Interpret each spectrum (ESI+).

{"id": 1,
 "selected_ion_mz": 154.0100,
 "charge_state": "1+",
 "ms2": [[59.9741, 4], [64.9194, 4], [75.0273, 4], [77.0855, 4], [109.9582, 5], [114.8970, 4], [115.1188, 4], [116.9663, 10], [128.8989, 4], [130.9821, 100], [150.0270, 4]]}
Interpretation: Likely inorganic or metal-containing ion. RT 1.0 min.

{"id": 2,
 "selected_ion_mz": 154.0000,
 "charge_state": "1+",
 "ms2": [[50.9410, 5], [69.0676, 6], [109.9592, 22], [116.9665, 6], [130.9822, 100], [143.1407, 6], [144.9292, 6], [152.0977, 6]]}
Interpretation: Likely inorganic or metal-containing ion. RT 0.4 min.

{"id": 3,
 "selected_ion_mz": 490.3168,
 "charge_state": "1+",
 "ms2": [[57.0317, 4], [79.8837, 3], [110.0967, 61, "C7H12N+"], [121.9432, 3], [154.9035, 5], [199.8500, 3], [242.9341, 4], [243.7992, 3], [257.0334, 3], [299.2312, 3], [341.8797, 4], [345.9075, 4], [364.1371, 3], [416.3182, 15], [462.3272, 10], [472.3068, 66, "C28H42NO5+"], [473.9970, 4], [490.3173, 100, "precursor"]]}
Interpretation: Ion formula C28H44NO6+; adduct and structure open. This scan alone may not settle the call. RT 7.1 min.

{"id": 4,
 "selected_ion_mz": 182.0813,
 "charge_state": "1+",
 "ms2": [[68.9871, 5], [91.0545, 5, "C7H7+ benzyl/tropylium"], [96.0328, 9], [119.0496, 14, "C8H7O+"], [123.0442, 33, "C7H7O2+"], [130.9822, 17], [136.0760, 100, "C8H10NO+ tyrosine immonium"], [144.9985, 12], [147.0446, 25, "C9H7O2+"], [158.9776, 21], [159.0135, 66], [165.0552, 63, "C9H9O3+"], [182.0821, 19, "precursor"]]}
Interpretation: [M+H]+ of C9H11NO3, probably Tyrosine, NC(Cc1ccc(O)cc1)C(=O)O. Likely class: Carboxylic acids and derivatives. RT 1.2 min.
Possible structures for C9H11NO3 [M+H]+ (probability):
- Tyrosine, NC(Cc1ccc(O)cc1)C(=O)O 86%
- something else 14%

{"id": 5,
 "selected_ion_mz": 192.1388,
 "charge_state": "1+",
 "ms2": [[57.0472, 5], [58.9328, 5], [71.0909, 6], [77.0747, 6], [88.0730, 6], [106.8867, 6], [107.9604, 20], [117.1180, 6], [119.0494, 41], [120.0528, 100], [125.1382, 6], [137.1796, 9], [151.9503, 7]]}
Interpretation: Ion formula C12H18NO+; adduct and structure open. Much of the strong signal is not assigned to this ion. RT 8.0 min.

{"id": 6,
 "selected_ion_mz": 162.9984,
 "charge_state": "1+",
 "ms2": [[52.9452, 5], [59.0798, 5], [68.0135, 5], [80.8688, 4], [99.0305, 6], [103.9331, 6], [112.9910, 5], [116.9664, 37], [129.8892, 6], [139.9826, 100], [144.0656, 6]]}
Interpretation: Likely inorganic or metal-containing ion. RT 3.9 min.

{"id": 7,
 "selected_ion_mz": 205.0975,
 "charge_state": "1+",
 "ms2": [[64.0689, 3], [66.0212, 3], [79.9433, 4], [103.0104, 4], [133.1678, 4], [144.0811, 5, "C10H10N+"], [146.0601, 38, "C9H8NO+"], [159.0912, 8, "C10H11N2+ tryptophan immonium"], [188.0711, 100, "C11H10NO2+"], [205.0983, 10, "precursor"]]}
Interpretation: [M+H]+ of C11H12N2O2, probably Tryptophan, NC(Cc1c[nH]c2ccccc12)C(=O)O. Likely class: Indoles and derivatives. RT 3.1 min.
Possible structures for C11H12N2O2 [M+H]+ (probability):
- Tryptophan, NC(Cc1c[nH]c2ccccc12)C(=O)O 82%
- something else 18%

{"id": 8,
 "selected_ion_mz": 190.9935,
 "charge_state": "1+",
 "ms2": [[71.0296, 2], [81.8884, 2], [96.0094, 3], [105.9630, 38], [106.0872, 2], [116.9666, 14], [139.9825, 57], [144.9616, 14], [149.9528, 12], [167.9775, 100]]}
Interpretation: Likely inorganic or metal-containing ion. RT 15.3 min.

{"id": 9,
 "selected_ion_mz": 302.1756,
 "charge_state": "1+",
 "ms2": [[57.0141, 3], [64.9816, 4], [71.0541, 4], [89.9821, 3], [111.9951, 4], [135.0808, 100, "C9H11O+"], [226.2028, 4], [226.8457, 3], [241.1251, 3], [264.8221, 3], [266.1161, 3], [267.1382, 16, "C18H19O2+"], [279.1291, 6], [302.1770, 45, "precursor"]]}
Interpretation: Ion formula probably C18H24NO3+. This scan alone may not settle the call. RT 6.1 min.

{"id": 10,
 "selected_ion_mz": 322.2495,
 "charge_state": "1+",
 "ms2": [[96.0809, 2], [113.1074, 5, "C6H13N2+"], [114.0916, 12, "C6H12NO+"], [209.1656, 64, "C12H21N2O+"], [226.1923, 9, "C12H24N3O+"], [322.2498, 100, "precursor"]]}
Interpretation: Ion formula probably C18H32N3O2+. RT 3.9 min.

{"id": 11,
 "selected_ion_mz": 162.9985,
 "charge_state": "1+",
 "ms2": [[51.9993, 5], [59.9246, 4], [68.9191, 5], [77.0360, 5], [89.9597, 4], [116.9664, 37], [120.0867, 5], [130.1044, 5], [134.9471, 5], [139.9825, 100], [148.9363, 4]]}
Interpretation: Likely inorganic or metal-containing ion. RT 1.4 min.

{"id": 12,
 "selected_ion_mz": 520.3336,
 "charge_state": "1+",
 "ms2": [[82.1175, 7], [89.0597, 100, "C4H9O2+ (piece *CCOCCO)"], [121.0146, 6], [133.0863, 87, "C6H13O3+ (piece *CCOCCOCCO)"], [177.1113, 13, "C8H17O4+ (piece *CCOCCOCCOCCO)"], [399.1736, 6], [399.6817, 9], [401.0780, 8], [404.9091, 6], [410.1642, 7], [410.4062, 6], [417.7225, 8], [480.9517, 7], [487.4962, 7], [516.0558, 7]]}
Interpretation: [M+NH4]+ of C22H46O12, probably undecaethylene glycol, OCCOCCOCCOCCOCCOCCOCCOCCOCCOCCOCCO. Likely class: Organooxygen compounds. This scan alone may not settle the call. RT 4.3 min.
Possible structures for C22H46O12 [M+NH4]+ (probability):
- undecaethylene glycol, OCCOCCOCCOCCOCCOCCOCCOCCOCCOCCOCCO 90%
- something else 10%

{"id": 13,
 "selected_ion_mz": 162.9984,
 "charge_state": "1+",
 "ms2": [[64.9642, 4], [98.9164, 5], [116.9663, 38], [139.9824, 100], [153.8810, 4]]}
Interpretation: Likely inorganic or metal-containing ion. RT 2.9 min.

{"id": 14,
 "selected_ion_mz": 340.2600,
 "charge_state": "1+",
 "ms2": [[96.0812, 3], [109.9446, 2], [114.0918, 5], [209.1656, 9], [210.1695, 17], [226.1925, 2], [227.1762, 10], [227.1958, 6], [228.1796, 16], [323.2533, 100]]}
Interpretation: Ion formula C18H34N3O3+; adduct and structure open. This scan alone may not settle the call. Much of the strong signal is not assigned to this ion. RT 3.9 min.

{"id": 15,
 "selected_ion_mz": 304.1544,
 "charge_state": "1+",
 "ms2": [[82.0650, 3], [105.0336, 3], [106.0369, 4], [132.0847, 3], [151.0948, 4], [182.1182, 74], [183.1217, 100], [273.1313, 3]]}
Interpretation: Tentatively Cocaine, COC(=O)C1C(OC(=O)c2ccccc2)CC2CCC1N2C (C17H21NO4, [M+H]+). Much of the strong signal is not assigned to this ion. RT 5.3 min.

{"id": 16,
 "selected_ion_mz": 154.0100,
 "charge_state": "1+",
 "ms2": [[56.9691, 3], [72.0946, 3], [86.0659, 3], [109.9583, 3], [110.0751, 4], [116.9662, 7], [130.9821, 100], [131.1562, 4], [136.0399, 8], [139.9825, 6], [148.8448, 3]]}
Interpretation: Likely inorganic or metal-containing ion. RT 2.7 min.

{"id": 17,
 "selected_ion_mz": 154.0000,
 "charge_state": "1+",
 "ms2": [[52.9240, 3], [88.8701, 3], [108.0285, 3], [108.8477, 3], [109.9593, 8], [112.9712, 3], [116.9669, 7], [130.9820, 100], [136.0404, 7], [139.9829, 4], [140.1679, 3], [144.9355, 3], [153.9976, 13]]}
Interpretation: Likely inorganic or metal-containing ion. RT 2.7 min.

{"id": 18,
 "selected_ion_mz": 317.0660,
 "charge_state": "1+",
 "ms2": [[54.0183, 4], [104.0024, 4], [179.9754, 4], [214.9728, 5], [216.1209, 5], [237.1279, 5], [266.0197, 4], [302.0432, 50, "C15H10O7+•"], [317.0667, 100, "precursor"]]}
Interpretation: Ion formula probably C16H13O7+. RT 5.1 min.

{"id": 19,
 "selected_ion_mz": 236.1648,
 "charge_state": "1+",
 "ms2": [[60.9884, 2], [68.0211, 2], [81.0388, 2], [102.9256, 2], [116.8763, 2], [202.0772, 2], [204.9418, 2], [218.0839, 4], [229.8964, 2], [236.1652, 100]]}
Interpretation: Ion formula C14H22NO2+; adduct and structure open. This scan alone may not settle the call. RT 3.6 min.

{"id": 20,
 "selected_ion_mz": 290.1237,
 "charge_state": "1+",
 "ms2": [[58.0178, 9], [73.8955, 7], [87.9103, 8], [126.0548, 36, "C6H8NO2+"], [138.0550, 100, "C7H8NO2+"], [144.0661, 36, "C6H10NO3+"], [158.9801, 8], [169.9890, 9], [181.0723, 10], [220.9071, 8], [222.2760, 9], [239.9260, 9], [286.0370, 9]]}
Interpretation: Ion formula probably C12H20NO7+. RT 3.0 min.
Possible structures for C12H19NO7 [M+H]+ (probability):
- C=C(C)C(=O)OC1OC(CO)C(O)C(O)C1NC(C)=O 13%
- something else 87%

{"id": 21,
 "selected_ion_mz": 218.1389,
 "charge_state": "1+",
 "ms2": [[78.9951, 3], [82.9805, 4], [114.0915, 100, "C6H12NO+"], [120.0806, 8, "C8H10N+"], [130.9810, 4], [132.1020, 25, "C6H14NO2+"], [134.0424, 4], [136.1168, 3], [149.0474, 4], [174.9298, 4], [200.1293, 32], [205.2459, 4], [218.1383, 10, "precursor"]]}
Interpretation: Ion formula probably C10H20NO4+. This ion alone may not settle the call. RT 3.1 min.

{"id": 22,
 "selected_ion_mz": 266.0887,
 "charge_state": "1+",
 "ms2": [[62.9657, 7], [62.9981, 5], [106.8661, 6], [136.0621, 26, "C5H6N5+"], [162.0776, 43, "C7H8N5+"], [188.0577, 17, "C8H6N5O+"], [206.0683, 54, "C8H8N5O2+"], [213.8726, 7], [220.0849, 24], [233.0629, 10], [266.0877, 100, "precursor"]]}
Interpretation: Ion C10H12N5O4+, likely [M+H]+ of C10H11N5O4; structure open. RT 2.6 min.

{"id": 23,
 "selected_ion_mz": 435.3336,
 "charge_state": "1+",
 "ms2": [[96.0811, 2], [113.1079, 2], [114.0915, 30, "C6H12NO+"], [208.1828, 3], [209.1655, 33, "C12H21N2O+"], [210.1505, 3], [226.1920, 21, "C12H24N3O+"], [321.2691, 4], [322.2498, 74, "C18H32N3O2+"], [339.2760, 15, "C18H35N4O2+"], [435.3342, 100, "precursor"]]}
Interpretation: Ion formula probably C24H43N4O3+. RT 4.5 min.

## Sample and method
Source given for the study: environmental samples
Sample metadata: material: algae extract 45% in marine DOM; method: laboratory 4; extract: PPL solid-phase extraction
Project: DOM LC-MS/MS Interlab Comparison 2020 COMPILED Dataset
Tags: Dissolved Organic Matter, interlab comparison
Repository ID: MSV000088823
